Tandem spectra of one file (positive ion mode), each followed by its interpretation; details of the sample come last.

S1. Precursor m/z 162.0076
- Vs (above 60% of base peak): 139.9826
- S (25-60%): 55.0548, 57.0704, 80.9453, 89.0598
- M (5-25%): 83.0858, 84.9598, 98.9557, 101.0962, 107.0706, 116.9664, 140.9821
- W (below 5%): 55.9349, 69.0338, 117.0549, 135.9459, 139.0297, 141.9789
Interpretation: Formula: undetermined. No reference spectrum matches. RT 66 s.

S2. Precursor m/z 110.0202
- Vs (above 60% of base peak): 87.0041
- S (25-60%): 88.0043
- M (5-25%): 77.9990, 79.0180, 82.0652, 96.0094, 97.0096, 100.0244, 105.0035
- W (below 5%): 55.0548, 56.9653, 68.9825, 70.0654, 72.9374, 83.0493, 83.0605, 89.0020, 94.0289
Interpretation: Reads as magnesium adduct ion (MgC2H4N3O+). (p = 0.91). RT 64 s.

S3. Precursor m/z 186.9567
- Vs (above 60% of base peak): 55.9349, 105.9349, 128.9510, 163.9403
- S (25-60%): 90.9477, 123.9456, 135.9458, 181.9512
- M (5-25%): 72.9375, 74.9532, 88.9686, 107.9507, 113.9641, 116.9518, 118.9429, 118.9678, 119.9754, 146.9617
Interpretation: Likely inorganic or metal-containing ion. (p = 0.80). RT 67 s.

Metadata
Acquired on: Q Exactive
Study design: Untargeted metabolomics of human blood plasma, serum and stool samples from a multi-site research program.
Sample metadata: run type: blank
Study: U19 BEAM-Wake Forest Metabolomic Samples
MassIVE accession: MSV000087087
